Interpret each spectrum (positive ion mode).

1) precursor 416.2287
416.229[82] "C20H34NO8+ precursor"
242.140[4] "C12H20NO4+"
216.124[100] "C10H18NO4+"
202.108[70] "C9H16NO4+"
176.092[6] "C7H14NO4+"
162.076[4]
159.066[5] "C7H11O4+"
133.086[5] "C6H13O3+"
123.117[28] "C9H15+"
103.039[3]
-> Ion formula probably C20H34NO8+. RT = 144 s

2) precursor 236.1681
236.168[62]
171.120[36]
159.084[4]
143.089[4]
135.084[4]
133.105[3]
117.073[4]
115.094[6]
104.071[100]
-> Candidate ion formulas, none certain: C11H26NO2S+ (score 0.88, explains 83%). The first would be C11H25NO2S as [M+H]+. Under C11H26NO2S+: assigned ions: 171.120 C10H19S+, 143.089 C8H15S+, 104.071 C4H10NO2+. RT = 112 s

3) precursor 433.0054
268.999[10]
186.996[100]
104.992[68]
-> Reads as salt cluster ion (C10H15O10Na6+). RT = 162 s

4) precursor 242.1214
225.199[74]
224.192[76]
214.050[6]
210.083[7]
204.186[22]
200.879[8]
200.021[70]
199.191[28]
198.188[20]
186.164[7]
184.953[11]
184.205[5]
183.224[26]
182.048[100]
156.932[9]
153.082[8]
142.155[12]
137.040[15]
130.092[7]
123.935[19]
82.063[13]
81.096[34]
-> Ion formula probably C12H20NO2S+. A better scan would help confirm this. Some main peaks are unassigned, so the spectrum may be mixed. RT = 125 s

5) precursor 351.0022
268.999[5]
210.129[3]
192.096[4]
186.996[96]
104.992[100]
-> Reads as salt cluster ion (C8H12O8Na5+). RT = 150 s

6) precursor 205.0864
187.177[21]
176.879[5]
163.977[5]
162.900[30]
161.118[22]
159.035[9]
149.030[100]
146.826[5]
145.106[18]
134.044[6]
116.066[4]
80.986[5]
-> Ion formula probably C12H13O3+. A better scan would help confirm this. Some main peaks are unassigned, so the spectrum may be mixed. RT = 122 s

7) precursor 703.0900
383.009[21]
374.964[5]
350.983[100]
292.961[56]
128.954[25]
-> Candidate ion formulas, none certain: C21H29N4O19P2+ (score 0.58, explains 100%). The first would be C21H28N4O19P2 as [M+H]+. RT = 157 s

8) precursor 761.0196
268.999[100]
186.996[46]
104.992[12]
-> Reads as salt cluster ion (C18H27O18Na10+). RT = 161 s

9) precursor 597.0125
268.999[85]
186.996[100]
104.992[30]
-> Reads as salt cluster ion (C14H21O14Na8+). RT = 159 s

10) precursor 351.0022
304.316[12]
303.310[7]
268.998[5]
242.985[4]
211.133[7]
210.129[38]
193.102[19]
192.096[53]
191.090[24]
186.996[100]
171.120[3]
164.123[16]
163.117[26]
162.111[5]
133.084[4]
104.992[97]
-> Reads as salt cluster ion (C8H12O8Na5+). A better scan would help confirm this. RT = 168 s

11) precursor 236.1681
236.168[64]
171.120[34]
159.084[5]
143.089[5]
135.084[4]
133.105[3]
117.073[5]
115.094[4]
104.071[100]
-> Candidate ion formulas, none certain: C11H26NO2S+ (score 0.86, explains 75%). The first would be C11H25NO2S as [M+H]+. Under C11H26NO2S+: assigned ions: 171.120 C10H19S+, 159.084 C8H15OS+, 143.089 C8H15S+, 117.073 C6H13S+, 104.071 C4H10NO2+. RT = 125 s

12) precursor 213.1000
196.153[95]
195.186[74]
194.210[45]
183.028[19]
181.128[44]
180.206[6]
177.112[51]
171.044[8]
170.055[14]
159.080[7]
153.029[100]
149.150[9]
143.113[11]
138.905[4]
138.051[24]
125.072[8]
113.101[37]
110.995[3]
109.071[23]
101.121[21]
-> By mass alone: 153.029 C6H5N2O3+, 125.072 C6H9N2O+. RT = 158 s

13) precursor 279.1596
260.849[3]
252.928[3]
229.924[5]
220.971[5]
149.024[100] "C8H5O3+"
-> Ion C16H23O4+, likely [M+H]+ of C16H22O4; structure open. Class: Benzene and substituted derivatives. A better scan would help confirm this. RT = 114 s.
Possible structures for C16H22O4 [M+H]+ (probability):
  30% Dibutyl phthalate, CCCCOC(=O)c1ccccc1C(=O)OCCCC
  10% Diisobutyl phthalate, CC(C)COC(=O)c1ccccc1C(=O)OCC(C)C
  7% MEHP, CCCCC(CC)COC(=O)c1ccccc1C(=O)O
  5% Octyl hydrogen phthalate, CCCCCCCCOC(=O)c1ccccc1C(=O)O
  48% not listed

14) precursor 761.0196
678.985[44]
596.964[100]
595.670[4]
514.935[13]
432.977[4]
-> Reads as salt cluster ion (C18H27O18Na10+). A better scan would help confirm this. RT = 161 s

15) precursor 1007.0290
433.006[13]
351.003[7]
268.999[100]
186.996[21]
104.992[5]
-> Reads as salt cluster ion (C24H36O24Na13+). RT = 163 s

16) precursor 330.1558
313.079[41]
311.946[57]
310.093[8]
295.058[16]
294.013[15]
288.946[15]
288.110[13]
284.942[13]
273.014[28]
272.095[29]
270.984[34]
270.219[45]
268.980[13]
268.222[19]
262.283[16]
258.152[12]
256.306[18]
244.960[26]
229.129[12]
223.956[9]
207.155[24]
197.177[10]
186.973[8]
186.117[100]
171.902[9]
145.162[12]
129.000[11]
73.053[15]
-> Precursor loses C3H6 to 288.110. RT = 118 s

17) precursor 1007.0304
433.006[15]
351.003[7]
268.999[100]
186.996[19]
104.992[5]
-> Reads as salt cluster ion (C24H36O24Na13+). RT = 154 s

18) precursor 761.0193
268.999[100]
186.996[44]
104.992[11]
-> Reads as salt cluster ion (C18H27O18Na10+). RT = 151 s

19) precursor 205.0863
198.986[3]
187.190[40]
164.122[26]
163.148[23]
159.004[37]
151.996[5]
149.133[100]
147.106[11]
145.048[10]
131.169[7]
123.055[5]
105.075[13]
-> Ion formula probably C12H13O3+. A better scan would help confirm this. Some main peaks are unassigned, so the spectrum may be mixed. RT = 110 s

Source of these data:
Organism or sample type: Homo sapiens
MS platform: LTQ Velos ETD
Study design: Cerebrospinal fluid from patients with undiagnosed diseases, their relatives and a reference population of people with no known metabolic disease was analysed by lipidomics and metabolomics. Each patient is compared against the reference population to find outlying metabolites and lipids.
Method: LC-MS/MS lipidomics, positive mode
Material: cerebrospinal fluid
Clinical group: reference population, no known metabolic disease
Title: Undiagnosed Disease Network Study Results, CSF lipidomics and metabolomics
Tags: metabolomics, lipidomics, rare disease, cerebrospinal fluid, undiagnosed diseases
